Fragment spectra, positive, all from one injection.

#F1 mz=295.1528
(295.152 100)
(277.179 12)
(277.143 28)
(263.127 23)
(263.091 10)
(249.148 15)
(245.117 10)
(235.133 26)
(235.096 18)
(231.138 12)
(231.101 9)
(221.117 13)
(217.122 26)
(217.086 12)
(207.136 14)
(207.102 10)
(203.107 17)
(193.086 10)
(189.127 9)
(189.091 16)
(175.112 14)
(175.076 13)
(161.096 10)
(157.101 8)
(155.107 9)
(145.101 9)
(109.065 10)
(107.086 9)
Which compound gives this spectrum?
Precursor loses H2O to 277.143, CH4O to 263.127, CH2O2 to 249.148, C2H4O2 to 235.133. By mass alone: 161.096 C11H13O+, 157.101 C12H13+, 155.107 C9H15O2+, 145.101 C11H13+, 109.065 C7H9O+, 107.086 C8H11+. Formula candidates: C11H24ClN4O3+ 0.16. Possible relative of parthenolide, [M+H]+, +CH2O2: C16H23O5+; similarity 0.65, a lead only. It comes off at 7.4 min.

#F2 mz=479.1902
(479.190 100) (C24H31O10+ precursor)
(461.217 15)
(461.181 20) (C24H29O9+ (loss of H2O))
(461.146 9)
(447.165 18) (C23H27O9+ (loss of CH4O))
(443.206 9)
(433.184 14)
(429.154 13)
(419.170 11) (C22H27O8+ (loss of C2H4O2))
(415.212 11)
(415.174 10)
(415.139 12) (C22H23O8+ (loss of C2H8O2))
(401.195 13)
(401.159 22)
(397.165 9) (C23H25O6+ (loss of CH6O4))
(387.145 13) (C21H23O7+ (loss of C3H8O3))
(383.150 13) (C22H23O6+ (loss of C2H8O4))
(369.134 14) (C21H21O6+ (loss of C3H10O4))
(355.153 10)
(341.138 15) (C20H21O5+ (loss of C4H10O5))
(327.121 9)
(313.144 10) (C19H21O4+ (loss of C5H10O6))
(309.111 11)
(295.133 11) (C19H19O3+ (loss of C5H12O7))
(267.138 10) (C18H19O2+)
(255.101 9) (C16H15O3+)
(251.125 19)
(125.060 9) (C7H9O2+)
Annotation?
Ion C24H31O10+, likely [M+H]+ of C24H30O10; structure open. A better scan would help confirm this. It comes off at 7.0 min.

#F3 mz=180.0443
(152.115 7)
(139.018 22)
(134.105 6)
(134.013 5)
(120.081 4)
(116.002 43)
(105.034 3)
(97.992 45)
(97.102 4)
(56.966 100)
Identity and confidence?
Likely calcium adduct ion: CaC6H10N3O+. It comes off at 7.1 min.

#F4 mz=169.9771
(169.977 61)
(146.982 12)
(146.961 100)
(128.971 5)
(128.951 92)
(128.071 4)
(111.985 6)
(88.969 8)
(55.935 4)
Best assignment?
Likely inorganic or metal-containing ion. It comes off at 7.1 min.

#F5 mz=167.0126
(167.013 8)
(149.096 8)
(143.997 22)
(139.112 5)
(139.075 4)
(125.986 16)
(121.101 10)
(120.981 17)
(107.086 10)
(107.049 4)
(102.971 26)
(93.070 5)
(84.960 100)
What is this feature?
Likely inorganic or metal-containing ion. It comes off at 7.4 min.

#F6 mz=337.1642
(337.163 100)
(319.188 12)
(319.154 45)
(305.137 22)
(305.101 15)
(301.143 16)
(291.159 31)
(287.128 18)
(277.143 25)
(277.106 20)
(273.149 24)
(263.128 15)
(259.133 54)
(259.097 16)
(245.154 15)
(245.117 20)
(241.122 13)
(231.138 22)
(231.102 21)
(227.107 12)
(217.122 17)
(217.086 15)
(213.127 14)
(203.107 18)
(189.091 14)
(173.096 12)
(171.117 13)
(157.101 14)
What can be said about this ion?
Precursor loses H2O to 319.154, 2 H2O to 301.143, CH2O2 to 291.159, CH2O2 + H2O to 273.149. By mass alone: 157.101 C12H13+. It comes off at 7.0 min.

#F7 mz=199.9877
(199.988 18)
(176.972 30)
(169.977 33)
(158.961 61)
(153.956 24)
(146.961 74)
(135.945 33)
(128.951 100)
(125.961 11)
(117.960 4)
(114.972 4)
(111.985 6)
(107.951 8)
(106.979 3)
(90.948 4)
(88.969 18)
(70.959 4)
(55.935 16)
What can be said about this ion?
Likely inorganic or metal-containing ion. It comes off at 7.4 min.

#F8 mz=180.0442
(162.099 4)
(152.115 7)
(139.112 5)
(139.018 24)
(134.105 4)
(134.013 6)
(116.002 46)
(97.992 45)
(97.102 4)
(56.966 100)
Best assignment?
Likely calcium adduct ion: CaC6H10N3O+. It comes off at 7.3 min.

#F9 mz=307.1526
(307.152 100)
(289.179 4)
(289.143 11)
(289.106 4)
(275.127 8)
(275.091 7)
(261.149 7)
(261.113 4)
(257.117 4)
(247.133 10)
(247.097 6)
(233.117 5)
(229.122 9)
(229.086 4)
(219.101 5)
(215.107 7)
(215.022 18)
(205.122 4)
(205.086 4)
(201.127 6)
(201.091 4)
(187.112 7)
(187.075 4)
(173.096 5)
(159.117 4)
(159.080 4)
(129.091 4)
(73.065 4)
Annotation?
Precursor loses H2O to 289.143, CH4O to 275.127, CH2O2 to 261.149, C2H4O2 to 247.133. By mass alone: 159.117 C12H15+, 129.091 C7H13O2+. It comes off at 7.3 min.

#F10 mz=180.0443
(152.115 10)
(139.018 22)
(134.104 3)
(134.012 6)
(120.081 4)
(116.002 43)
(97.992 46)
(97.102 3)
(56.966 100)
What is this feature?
Likely calcium adduct ion: CaC6H10N3O+. It comes off at 7.4 min.

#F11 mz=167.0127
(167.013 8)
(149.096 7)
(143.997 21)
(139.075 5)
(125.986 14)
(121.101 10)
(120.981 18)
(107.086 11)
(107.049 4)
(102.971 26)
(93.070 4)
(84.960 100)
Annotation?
Likely inorganic or metal-containing ion. It comes off at 7.3 min.

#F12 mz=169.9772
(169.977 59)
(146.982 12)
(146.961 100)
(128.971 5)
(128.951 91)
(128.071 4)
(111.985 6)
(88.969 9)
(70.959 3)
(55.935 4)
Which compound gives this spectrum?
Likely inorganic or metal-containing ion. It comes off at 7.5 min.

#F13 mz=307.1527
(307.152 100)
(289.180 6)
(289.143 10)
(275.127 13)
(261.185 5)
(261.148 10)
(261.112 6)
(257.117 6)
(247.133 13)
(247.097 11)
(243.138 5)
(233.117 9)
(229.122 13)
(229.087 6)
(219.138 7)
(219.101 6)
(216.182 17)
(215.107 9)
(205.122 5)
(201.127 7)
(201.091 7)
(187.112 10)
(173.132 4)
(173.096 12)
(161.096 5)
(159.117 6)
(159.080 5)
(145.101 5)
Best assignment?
Precursor loses H2O to 289.143, CH4O to 275.127, CH2O2 to 261.148, C2H4O2 to 247.133. By mass alone: 173.096 C12H13O+, 159.117 C12H15+. It comes off at 7.1 min.

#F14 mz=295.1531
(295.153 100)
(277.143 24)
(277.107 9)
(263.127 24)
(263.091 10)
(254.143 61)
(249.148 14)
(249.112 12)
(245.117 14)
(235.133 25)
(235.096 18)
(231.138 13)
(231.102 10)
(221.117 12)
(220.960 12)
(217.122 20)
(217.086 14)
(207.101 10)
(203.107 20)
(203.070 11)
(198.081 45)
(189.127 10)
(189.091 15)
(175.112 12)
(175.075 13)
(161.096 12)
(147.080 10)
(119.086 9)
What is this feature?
Precursor loses H2O to 277.143, CH4O to 263.127, CH2O2 to 249.148, C2H4O2 to 235.133. By mass alone: 161.096 C11H13O+, 147.080 C10H11O+, 119.086 C9H11+. It comes off at 7.1 min.

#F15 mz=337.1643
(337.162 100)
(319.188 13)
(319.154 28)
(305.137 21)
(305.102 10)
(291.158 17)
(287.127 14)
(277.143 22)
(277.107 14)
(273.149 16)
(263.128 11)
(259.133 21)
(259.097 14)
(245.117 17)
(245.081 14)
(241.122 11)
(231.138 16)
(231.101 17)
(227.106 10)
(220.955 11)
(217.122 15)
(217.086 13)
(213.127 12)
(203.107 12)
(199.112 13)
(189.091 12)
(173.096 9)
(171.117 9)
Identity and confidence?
Precursor loses H2O to 319.154, C2H4O2 to 277.143, CH2O2 + H2O to 273.149. It comes off at 7.1 min.

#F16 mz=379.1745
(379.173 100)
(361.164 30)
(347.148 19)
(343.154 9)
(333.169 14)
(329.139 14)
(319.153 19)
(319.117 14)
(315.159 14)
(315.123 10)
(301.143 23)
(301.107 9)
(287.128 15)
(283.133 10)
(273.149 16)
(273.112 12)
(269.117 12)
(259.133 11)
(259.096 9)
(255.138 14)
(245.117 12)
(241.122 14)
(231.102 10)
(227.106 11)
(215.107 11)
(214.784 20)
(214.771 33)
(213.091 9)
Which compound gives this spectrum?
Precursor loses H2O to 361.164, CH4O to 347.148, CH2O2 to 333.169, CH2O2 + H2O to 315.159. It comes off at 7.0 min.

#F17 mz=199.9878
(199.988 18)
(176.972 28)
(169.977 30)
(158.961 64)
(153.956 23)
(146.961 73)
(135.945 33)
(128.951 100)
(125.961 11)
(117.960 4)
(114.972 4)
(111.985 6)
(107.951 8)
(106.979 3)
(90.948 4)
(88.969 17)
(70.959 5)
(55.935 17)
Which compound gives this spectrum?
Likely inorganic or metal-containing ion. It comes off at 7.1 min.

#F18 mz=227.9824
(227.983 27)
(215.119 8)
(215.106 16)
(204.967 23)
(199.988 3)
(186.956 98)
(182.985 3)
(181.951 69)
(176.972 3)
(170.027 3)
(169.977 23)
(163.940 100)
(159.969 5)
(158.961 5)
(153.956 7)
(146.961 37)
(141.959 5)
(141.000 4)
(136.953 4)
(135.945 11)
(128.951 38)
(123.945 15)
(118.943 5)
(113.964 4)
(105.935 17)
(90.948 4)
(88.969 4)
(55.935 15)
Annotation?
Likely inorganic or metal-containing ion. It comes off at 7.4 min.

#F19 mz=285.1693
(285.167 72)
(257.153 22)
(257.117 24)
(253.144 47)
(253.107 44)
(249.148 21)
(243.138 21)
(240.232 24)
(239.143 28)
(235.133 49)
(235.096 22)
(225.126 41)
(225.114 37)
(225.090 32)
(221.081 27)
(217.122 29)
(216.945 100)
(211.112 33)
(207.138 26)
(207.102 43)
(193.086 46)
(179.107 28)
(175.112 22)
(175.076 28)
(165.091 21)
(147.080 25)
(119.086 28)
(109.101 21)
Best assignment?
Ion C15H25O5+, likely [M+H]+ of C15H24O5; structure open. It comes off at 7.1 min.

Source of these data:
Source given for the study: environmental samples
Sample metadata: method: laboratory 8; material: marine dissolved organic matter, PPL extract; extract: PPL solid-phase extraction
Project: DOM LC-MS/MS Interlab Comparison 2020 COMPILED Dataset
